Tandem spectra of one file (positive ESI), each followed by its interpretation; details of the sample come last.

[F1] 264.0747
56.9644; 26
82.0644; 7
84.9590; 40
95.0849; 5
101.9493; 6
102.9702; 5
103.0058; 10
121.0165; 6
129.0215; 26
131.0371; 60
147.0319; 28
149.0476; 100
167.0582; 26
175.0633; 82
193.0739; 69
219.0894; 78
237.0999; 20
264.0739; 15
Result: Reads as calcium adduct ion (CaC8H18NO6+). Estimated probability 0.67. It comes off at 11.8 min.

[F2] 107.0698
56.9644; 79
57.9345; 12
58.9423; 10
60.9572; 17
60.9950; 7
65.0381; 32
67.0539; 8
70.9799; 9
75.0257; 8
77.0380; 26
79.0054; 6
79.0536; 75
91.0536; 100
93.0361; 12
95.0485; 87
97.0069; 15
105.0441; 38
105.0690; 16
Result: Ion formula probably C4H11O3+. This spectrum alone may not be enough to confirm it. Much of the strong signal is not assigned to this ion. It comes off at 11.9 min.

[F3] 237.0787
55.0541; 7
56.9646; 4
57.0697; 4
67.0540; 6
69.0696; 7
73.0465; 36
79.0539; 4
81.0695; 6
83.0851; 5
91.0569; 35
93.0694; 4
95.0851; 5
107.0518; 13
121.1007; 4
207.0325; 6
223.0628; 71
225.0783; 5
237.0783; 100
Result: Reads as siloxane background ion. Estimated probability 0.95. It comes off at 11.9 min.

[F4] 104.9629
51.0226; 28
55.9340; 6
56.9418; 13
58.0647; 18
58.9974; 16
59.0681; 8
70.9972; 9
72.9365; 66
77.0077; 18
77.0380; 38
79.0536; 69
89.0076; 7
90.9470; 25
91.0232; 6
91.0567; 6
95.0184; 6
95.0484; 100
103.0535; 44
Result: Reads as iron adduct ion (FeCH5O2+). This scan alone may not settle the call. Estimated probability 0.95. It comes off at 11.9 min.

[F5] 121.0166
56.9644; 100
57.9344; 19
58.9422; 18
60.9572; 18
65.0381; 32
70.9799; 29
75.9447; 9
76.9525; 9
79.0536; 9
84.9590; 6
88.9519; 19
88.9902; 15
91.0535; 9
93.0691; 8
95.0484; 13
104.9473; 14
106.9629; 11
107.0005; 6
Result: Reads as inorganic or metal-containing ion. Estimated probability 0.80. It comes off at 11.9 min.

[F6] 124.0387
53.0382; 6 (C4H5+ loss of C2HNO2)
55.0286; 5
59.9298; 38
59.9401; 23
68.0490; 20 (C4H6N+ loss of C2O2)
69.0442; 8
78.0332; 12 (C5H4N+ loss of CH2O2)
79.0537; 8
80.0488; 34 (C5H6N+ loss of CO2)
81.0522; 45
81.0570; 6
82.0644; 6
96.0437; 76 (C5H6NO+ loss of CO)
96.0801; 9
97.0470; 12
109.9663; 5
112.0385; 100
124.0385; 87 (C6H6NO2+ (precursor))
Result: Likely formula C6H5NO2 ([M+H]+, ion C6H6NO2+). Estimated probability 0.72. It comes off at 11.9 min.
Chance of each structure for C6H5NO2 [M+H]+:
nicotinic acid, O=C(O)c1cccnc1 0.22
5-hydroxypyridine-2-carbaldehyde, O=Cc1ccc(O)cn1 0.11
other 0.67

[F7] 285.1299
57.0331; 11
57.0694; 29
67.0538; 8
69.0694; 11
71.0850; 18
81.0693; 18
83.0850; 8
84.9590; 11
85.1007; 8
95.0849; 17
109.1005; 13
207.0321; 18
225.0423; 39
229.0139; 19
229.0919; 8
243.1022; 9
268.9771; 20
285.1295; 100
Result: Fragments with one fitting formula: 109.1005 C8H13+, 95.0849 C7H11+, 85.1007 C6H13+, 83.0850 C6H11+, 81.0693 C6H9+, 71.0850 C5H11+, 69.0694 C5H9+, 67.0538 C5H7+, 57.0694 C4H9+, 57.0331 C3H5O+. It comes off at 11.9 min.

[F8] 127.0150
53.0382; 12
55.0175; 18
62.9286; 7
71.0486; 5
81.0329; 5
98.9835; 100 (H4O4P+ loss of C2H4)
113.0181; 5
Result: [M+H]+ of C2H7O4P, probably Ethyl dihydrogen phosphate, CCOP(=O)(O)O. Class: Organic phosphoric acids and derivatives. Estimated probability 0.71. It comes off at 11.9 min.
Chance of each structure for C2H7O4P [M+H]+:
Ethyl dihydrogen phosphate, CCOP(=O)(O)O 0.71
CCOO[PH](=O)O (in silico) 0.03
other 0.26

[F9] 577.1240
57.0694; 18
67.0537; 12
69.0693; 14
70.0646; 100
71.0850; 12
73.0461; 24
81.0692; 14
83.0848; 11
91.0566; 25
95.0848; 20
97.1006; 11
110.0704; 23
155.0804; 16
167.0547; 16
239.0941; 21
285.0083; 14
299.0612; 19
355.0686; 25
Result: Fragments with one fitting formula: 167.0547 C6H7N4O2+, 155.0804 C7H11N2O2+, 110.0704 C5H8N3+, 97.1006 C7H13+, 95.0848 C7H11+, 83.0848 C6H11+, 81.0692 C6H9+, 71.0850 C5H11+, 70.0646 C4H8N+, 69.0693 C5H9+, 67.0537 C5H7+, 57.0694 C4H9+. It comes off at 12.0 min.

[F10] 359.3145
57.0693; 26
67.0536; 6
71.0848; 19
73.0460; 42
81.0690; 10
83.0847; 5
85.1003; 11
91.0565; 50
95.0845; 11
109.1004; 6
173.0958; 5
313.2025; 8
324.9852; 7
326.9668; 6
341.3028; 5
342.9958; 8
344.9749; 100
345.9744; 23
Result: Composition C21H43O4+; not identified further. Much of the strong signal is not assigned to this ion. It comes off at 12.0 min.

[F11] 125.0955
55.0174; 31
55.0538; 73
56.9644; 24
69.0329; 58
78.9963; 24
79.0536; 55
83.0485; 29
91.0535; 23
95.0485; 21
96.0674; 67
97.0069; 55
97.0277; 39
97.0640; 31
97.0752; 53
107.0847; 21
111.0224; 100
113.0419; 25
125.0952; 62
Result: Likely formula C8H12O ([M+H]+, ion C8H13O+). It comes off at 12.0 min.

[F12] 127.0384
53.0382; 29 (C4H5+ loss of C2H2O3)
55.0175; 48 (C3H3O+ loss of C3H4O2)
55.0539; 4 (C4H7+ loss of C2O3)
57.0331; 7 (C3H5O+ loss of C3H2O2)
62.9286; 16
71.0486; 15 (C4H7O+ loss of C2O2)
79.0536; 3
81.0329; 14 (C5H5O+ loss of CH2O2)
81.0692; 6
95.0484; 3
97.0069; 8
98.9835; 67
99.0433; 7 (C5H7O2+ loss of CO)
109.0277; 9 (C6H5O2+ loss of H2O)
111.0225; 6
113.0182; 13
116.9939; 3
127.0381; 100 (C6H7O3+ (precursor))
Result: Composition C6H7O3+; not identified further. Estimated probability 1.00. It comes off at 12.0 min.

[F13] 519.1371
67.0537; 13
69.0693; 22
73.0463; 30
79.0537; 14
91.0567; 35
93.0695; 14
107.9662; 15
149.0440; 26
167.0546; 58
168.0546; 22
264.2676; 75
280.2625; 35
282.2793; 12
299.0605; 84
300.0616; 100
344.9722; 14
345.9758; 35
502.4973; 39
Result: Reads as siloxane background ion. This scan alone may not settle the call. Estimated probability 0.93. It comes off at 12.0 min.

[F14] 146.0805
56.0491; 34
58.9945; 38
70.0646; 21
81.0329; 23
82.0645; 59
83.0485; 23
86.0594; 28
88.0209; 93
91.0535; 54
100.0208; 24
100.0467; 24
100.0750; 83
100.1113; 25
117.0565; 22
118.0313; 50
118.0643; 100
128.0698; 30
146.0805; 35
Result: Ion formula probably C6H12NO3+. It comes off at 12.0 min.

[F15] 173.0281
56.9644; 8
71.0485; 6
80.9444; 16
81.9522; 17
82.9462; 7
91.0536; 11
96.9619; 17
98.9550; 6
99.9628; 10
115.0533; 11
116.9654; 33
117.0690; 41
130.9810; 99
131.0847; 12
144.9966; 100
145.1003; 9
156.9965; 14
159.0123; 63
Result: Reads as inorganic or metal-containing ion. This scan alone may not settle the call. Estimated probability 0.78. It comes off at 12.0 min.

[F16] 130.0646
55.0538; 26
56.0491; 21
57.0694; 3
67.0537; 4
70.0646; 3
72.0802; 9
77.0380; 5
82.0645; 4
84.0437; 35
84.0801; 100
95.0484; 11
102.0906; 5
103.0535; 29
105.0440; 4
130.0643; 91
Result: Ion formula probably C9H8N+. It comes off at 12.0 min.

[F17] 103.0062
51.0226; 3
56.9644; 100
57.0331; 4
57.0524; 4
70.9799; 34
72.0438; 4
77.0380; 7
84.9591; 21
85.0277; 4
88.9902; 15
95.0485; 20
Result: Reads as inorganic or metal-containing ion. Estimated probability 0.80. It comes off at 12.0 min.

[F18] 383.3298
57.0693; 8 (C4H9+)
69.0692; 7 (C5H9+)
71.0848; 6 (C5H11+)
81.0691; 36 (C6H9+)
93.0689; 5 (C7H9+)
95.0846; 15 (C7H11+)
107.0483; 6 (C7H7O+)
107.0844; 6 (C8H11+)
109.1002; 8 (C8H13+)
135.1156; 4 (C10H15+)
157.0998; 7 (C12H13+)
161.0950; 4 (C11H13O+)
175.1105; 6 (C12H15O+)
221.1059; 43
247.2408; 8 (C18H31+)
327.0771; 7
336.1693; 10
383.3293; 100 (C27H43O+ (precursor))
Result: Composition C27H43O+; not identified further. Class: Steroids and steroid derivatives. Estimated probability 0.92. It comes off at 12.1 min.
Chance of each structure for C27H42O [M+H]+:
3,5-cholestadien-7-one, CC(C)CCCC(C)C1CCC2C3C(=O)C=C4C=CCCC4(C)C3CCC12C 0.20
CC(C)CCCC(C)C1CCC2C3=CC=C4CC(=O)CCC4(C)C3CCC21C 0.15
CC(C)CCCC(C)C1CCC2C3C(C=O)=C4C=CCCC4(C)C3CCC12C 0.03
other 0.62

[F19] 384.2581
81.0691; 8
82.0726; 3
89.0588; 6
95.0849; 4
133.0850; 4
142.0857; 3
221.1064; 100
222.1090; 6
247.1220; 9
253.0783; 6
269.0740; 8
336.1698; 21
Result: Composition C17H38NO8+; not identified further. This scan alone may not settle the call. Much of the strong signal is not assigned to this ion. It comes off at 12.1 min.

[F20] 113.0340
53.0381; 3
67.0537; 10
68.0125; 6 (C3H2NO+ loss of CH3NO)
68.0489; 4
69.0441; 10 (C3H5N2+ loss of CO2)
70.0281; 100 (C3H4NO+ loss of HNCO)
70.0646; 5
71.0485; 5
95.0232; 7 (C4H3N2O+ loss of H2O)
95.0485; 3
96.0072; 60 (C4H2NO2+ loss of NH3)
113.0337; 80 (C4H5N2O2+ (precursor))
Result: Tentatively Uracil, O=c1cc[nH]c(=O)[nH]1 (C4H4N2O2, [M+H]+). Estimated probability 0.61. It comes off at 12.1 min.
Chance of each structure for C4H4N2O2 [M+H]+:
Uracil, O=c1cc[nH]c(=O)[nH]1 0.61
other 0.39

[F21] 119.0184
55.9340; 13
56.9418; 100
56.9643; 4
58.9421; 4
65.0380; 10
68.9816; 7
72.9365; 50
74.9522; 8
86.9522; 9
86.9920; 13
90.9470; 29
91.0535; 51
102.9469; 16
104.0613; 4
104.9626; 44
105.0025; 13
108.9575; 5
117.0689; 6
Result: Reads as inorganic or metal-containing ion. Estimated probability 0.80. It comes off at 12.1 min.

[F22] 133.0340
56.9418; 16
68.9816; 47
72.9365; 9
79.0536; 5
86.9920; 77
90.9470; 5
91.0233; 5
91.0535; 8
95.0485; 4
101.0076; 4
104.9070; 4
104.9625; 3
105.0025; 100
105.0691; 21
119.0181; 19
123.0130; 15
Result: Reads as magnesium adduct ion (MgC3H9O4+). Estimated probability 0.97. It comes off at 12.1 min.

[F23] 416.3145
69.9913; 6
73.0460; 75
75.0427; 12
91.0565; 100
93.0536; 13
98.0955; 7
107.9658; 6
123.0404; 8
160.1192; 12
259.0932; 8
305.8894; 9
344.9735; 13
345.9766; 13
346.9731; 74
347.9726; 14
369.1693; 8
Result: Fragments with one fitting formula: 98.0955 C6H12N+, 93.0536 C3H9O3+. It comes off at 12.1 min.

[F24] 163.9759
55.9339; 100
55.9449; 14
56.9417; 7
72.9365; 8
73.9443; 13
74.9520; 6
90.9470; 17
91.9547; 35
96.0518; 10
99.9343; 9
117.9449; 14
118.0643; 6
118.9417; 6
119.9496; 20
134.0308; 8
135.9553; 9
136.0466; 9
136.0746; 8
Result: Reads as inorganic or metal-containing ion. Estimated probability 0.80. It comes off at 12.1 min.

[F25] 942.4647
83.0597; 17 (C4H7N2+)
110.0705; 100 (C5H8N3+)
130.0644; 12 (C9H8N+)
159.0907; 45 (C10H11N2+)
165.0760; 15 (C7H9N4O+)
169.0751; 12 (C11H9N2+)
170.0592; 7 (C11H8NO+)
195.0872; 10 (C8H11N4O2+)
216.1009; 7 (C13H14NO2+)
251.1274; 7 (C15H15N4+)
279.1241; 7
288.1062; 6
296.1494; 52 (C16H18N5O+)
306.1188; 44 (C14H12N9+)
316.1288; 7 (C17H14N7+)
324.1442; 65
435.1762; 15
453.1899; 9
Result: [M+H]+ of C43H63N11O13; a weak lead is CC(C)CC(NC(=O)C(CC(C)C)NC(=O)C(CO)NC(=O)C(C)NC(=O)C(CO)NC(=O)C(CCC(=O)O)NC(=O)C(Cc1c[nH]c2ccccc12)NC(=O)C(N)Cc1cnc[nH]1)C(=O)O or something close to it. Estimated probability 0.67. It comes off at 12.1 min.
Chance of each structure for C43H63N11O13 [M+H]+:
CC(C)CC(NC(=O)C(CC(C)C)NC(=O)C(CO)NC(=O)C(C)NC(=O)C(CO)NC(=O)C(CCC(=O)O)NC(=O)C(Cc1c[nH]c2ccccc12)NC(=O)C(N)Cc1cnc[nH]1)C(=O)O 0.67
other 0.33

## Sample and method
Sample origin: Homo sapiens
MS platform: Orbitrap Fusion Lumos
Group: suite 2 material C
Method: C18 HSS T3, positive mode
Material: plasma (NIST RM 8231 suite)
Extract: cold ethanol protein precipitation
Title: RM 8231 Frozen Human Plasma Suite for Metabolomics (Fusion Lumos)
